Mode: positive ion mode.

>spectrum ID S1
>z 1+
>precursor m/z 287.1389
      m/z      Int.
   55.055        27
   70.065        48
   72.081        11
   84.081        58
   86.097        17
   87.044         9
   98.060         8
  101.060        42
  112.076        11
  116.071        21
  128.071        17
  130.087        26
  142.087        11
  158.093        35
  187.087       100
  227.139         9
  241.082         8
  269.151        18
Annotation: Candidate ion formulas, none certain: C16H19N2O3+ 0.64. If right, neutral C16H18N2O3, [M+H]+. Assuming C16H19N2O3+: peaks explained: 187.087 C11H11N2O+, 142.087 C7H12NO2+, 130.087 C6H12NO2+, 128.071 C6H10NO2+, 116.071 C5H10NO2+, 112.076 C6H10NO+, 101.060 C5H9O2+, 98.060 C5H8NO+, 87.044 C4H7O2+, 86.097 C5H12N+, 84.081 C5H10N+, 72.081 C4H10N+, 70.065 C4H8N+, 55.055 C4H7+. RT 0.6 min.

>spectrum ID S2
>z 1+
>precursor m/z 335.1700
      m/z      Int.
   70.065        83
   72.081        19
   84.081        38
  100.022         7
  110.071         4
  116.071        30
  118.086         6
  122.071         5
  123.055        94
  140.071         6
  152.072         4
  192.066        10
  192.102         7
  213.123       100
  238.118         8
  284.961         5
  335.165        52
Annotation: Small ions: 123.055 C6H7N2O+, 122.071 C6H8N3+, 118.086 C5H12NO2+, 116.071 C5H10NO2+, 84.081 C5H10N+, 72.081 C4H10N+, 70.065 C4H8N+. Candidate ion formulas, none certain: C16H23N4O4+ 0.08. RT 0.6 min.

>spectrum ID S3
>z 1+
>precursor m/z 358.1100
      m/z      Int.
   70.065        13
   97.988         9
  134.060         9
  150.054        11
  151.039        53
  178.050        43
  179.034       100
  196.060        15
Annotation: Candidate ion formulas, none certain: C19H20NO4S+ 0.89. If right, neutral C19H19NO4S, [M+H]+. Assuming C19H20NO4S+: fragments: 196.060 C9H10NO4+, 179.034 C9H7O4+, 178.050 C9H8NO3+, 151.039 C8H7O3+, 150.054 C8H8NO2+, 134.060 C8H8NO+, 97.988 C3NO3+, 70.065 C4H8N+. RT 0.9 min.

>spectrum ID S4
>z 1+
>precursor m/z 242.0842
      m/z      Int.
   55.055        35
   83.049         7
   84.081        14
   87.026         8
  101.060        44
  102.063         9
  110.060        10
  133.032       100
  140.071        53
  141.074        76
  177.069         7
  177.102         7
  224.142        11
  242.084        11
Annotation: Likely formula C11H15NO3S ([M+H]+, ion C11H16NO3S+). A better scan would help confirm this. Confidence 0.84. RT 1.0 min.
Chance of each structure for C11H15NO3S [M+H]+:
- 0.17 CSCCC(Nc1ccc(O)cc1)C(=O)O (in silico)
- 0.83 none of these
Assigned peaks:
- m/z 55.055 C4H7+ (loss of C7H9NO3S)
- m/z 83.049 C5H7O+ (loss of C6H9NO2S)
- m/z 84.081 C5H10N+ (loss of C6H6O3S)
- m/z 87.026 C4H7S+ (loss of C7H9NO3)
- m/z 101.060 C5H9O2+ (loss of C6H7NOS)
- m/z 110.060 C6H8NO+ (loss of C5H8O2S)
- m/z 133.032 C5H9O2S+ (loss of C6H7NO)
- m/z 140.071 C7H10NO2+ (loss of C4H6OS)
- m/z 242.084 C11H16NO3S+ precursor

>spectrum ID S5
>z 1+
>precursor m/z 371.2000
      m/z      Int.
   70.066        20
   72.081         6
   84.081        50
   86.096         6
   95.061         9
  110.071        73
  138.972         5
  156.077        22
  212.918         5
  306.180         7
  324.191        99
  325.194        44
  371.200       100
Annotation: Likely formula C17H27N3O6 ([M+H]+, ion C17H28N3O6+). What was isolated is the M+1 isotope of that ion. Confidence 0.78. RT 2.2 min.

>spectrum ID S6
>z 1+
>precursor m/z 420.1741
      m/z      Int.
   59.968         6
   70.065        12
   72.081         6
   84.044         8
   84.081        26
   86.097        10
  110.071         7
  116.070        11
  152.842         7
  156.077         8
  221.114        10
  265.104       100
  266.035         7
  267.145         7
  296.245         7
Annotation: Small ions: 110.071 C5H8N3+, 86.097 C5H12N+, 84.081 C5H10N+, 84.044 C4H6NO+, 72.081 C4H10N+, 70.065 C4H8N+. Candidate ion formulas, none certain: C18H27N3NaO7+ 0.12. RT 2.3 min.

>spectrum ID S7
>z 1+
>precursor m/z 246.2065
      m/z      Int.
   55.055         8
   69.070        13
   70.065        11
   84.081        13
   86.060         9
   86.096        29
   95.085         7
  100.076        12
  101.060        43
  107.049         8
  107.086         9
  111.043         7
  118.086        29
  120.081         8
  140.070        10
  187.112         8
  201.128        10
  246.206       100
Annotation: Tentative composition C13H28NO3+. Confidence 0.77. RT 2.8 min.
Assigned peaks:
- m/z 55.055 C4H7+ (loss of C9H21NO3)
- m/z 69.070 C5H9+ (loss of C8H19NO3)
- m/z 70.065 C4H8N+ (loss of C9H20O3)
- m/z 84.081 C5H10N+ (loss of C8H18O3)
- m/z 86.060 C4H8NO+ (loss of C9H20O2)
- m/z 86.096 C5H12N+ (loss of C8H16O3)
- m/z 95.085 C7H11+ (loss of C6H17NO3)
- m/z 100.076 C5H10NO+ (loss of C8H18O2)
- m/z 101.060 C5H9O2+ (loss of C8H19NO)
- m/z 107.049 C7H7O+ (loss of C6H21NO2)
- m/z 107.086 C8H11+ (loss of C5H17NO3)
- m/z 111.043 C6H7O2+ (loss of C7H21NO)
- m/z 118.086 C5H12NO2+ (loss of C8H16O)
- m/z 120.081 C8H10N+ (loss of C5H18O3)
- m/z 246.206 C13H28NO3+ precursor

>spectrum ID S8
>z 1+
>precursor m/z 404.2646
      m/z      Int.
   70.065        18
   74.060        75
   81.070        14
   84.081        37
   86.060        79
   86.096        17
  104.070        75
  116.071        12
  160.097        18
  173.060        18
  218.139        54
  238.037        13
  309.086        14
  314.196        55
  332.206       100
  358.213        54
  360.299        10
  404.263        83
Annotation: Candidate ion formulas, none certain: C20H38NO7+ 0.57. Assuming C20H38NO7+: peaks explained: 332.206 C16H30NO6+, 314.196 C16H28NO5+, 218.139 C10H20NO4+, 173.060 C11H9O2+, 160.097 C7H14NO3+, 81.070 C6H9+. RT 3.1 min.

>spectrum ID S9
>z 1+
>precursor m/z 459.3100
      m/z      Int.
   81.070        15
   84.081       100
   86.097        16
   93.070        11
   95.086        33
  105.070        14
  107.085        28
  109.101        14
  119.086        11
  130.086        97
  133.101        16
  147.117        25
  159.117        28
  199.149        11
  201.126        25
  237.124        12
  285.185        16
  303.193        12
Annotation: Small ions: 159.117 C12H15+, 147.117 C11H15+, 133.101 C10H13+, 130.086 C6H12NO2+, 119.086 C9H11+, 109.101 C8H13+, 107.085 C8H11+, 105.070 C8H9+, 95.086 C7H11+, 93.070 C7H9+, 86.097 C5H12N+, 84.081 C5H10N+, 81.070 C6H9+. RT 4.0 min.

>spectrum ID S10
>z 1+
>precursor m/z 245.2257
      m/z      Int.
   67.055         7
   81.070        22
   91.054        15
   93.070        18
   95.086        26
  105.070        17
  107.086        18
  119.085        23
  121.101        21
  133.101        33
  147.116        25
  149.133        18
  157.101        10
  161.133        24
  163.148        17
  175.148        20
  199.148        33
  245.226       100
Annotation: Ion formula C18H29+; adduct and structure open. Confidence 1.00. RT 5.2 min.
Chance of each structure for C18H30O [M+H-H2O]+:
- 0.30 octadeca-7,9,12,15-tetraen-6-ol, CCC=CCC=CCC=CC=CC(O)CCCCC
- 0.19 octadeca-6,10,12,15-tetraen-9-ol, CCC=CCC=CC=CC(O)CC=CCCCCC
- 0.08 octadeca-4,6,9,12-tetraen-3-ol, CCCCCC=CCC=CCC=CC=CC(O)CC
- 0.04 octadeca-3,5,9,12-tetraen-7-ol, CCC=CC=CC(O)CC=CCC=CCCCCC
- 0.39 none of these
Assigned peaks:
- m/z 67.055 C5H7+ (loss of C13H22)
- m/z 81.070 C6H9+ (loss of C12H20)
- m/z 91.054 C7H7+ (loss of C11H22)
- m/z 93.070 C7H9+ (loss of C11H20)
- m/z 95.086 C7H11+ (loss of C11H18)
- m/z 105.070 C8H9+ (loss of C10H20)
- m/z 107.086 C8H11+ (loss of C10H18)
- m/z 119.085 C9H11+ (loss of C9H18)
- m/z 121.101 C9H13+ (loss of C9H16)
- m/z 133.101 C10H13+ (loss of C8H16)
- m/z 147.116 C11H15+ (loss of C7H14)
- m/z 149.133 C11H17+ (loss of C7H12)
- m/z 161.133 C12H17+ (loss of C6H12)
- m/z 163.148 C12H19+ (loss of C6H10)
- m/z 175.148 C13H19+ (loss of C5H10)
- m/z 245.226 C18H29+ precursor

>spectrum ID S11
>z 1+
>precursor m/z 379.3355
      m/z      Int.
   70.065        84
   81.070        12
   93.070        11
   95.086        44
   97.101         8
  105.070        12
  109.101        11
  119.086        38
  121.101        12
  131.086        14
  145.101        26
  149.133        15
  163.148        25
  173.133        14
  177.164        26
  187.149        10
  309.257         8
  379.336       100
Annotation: Small ions: 173.133 C13H17+, 163.148 C12H19+, 149.133 C11H17+, 145.101 C11H13+, 131.086 C10H11+, 121.101 C9H13+, 119.086 C9H11+, 109.101 C8H13+, 105.070 C8H9+, 97.101 C7H13+, 95.086 C7H11+, 93.070 C7H9+, 81.070 C6H9+, 70.065 C4H8N+. RT 7.2 min.

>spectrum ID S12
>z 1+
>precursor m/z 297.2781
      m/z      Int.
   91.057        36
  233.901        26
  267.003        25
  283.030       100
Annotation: Ion formula C19H37O2+; adduct and structure open. A better scan would help confirm this. Much of the strong signal is not assigned to this ion. RT 9.3 min.

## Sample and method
Organism: Mus musculus
MS platform: Q Exactive
Extract: methanol-water (1:1)
Method: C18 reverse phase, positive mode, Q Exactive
Latitude and longitude as deposited: 42.06 N, 87.67 W
Treatment: MV
Time: surgery
Material: stool
Sleep: sleep deprivation
Strain: C57BL/6N
Dataset: ONR Primary - Stool
Keywords: sleep, GNPS, ONR, Stool, Metabolomics
Accession: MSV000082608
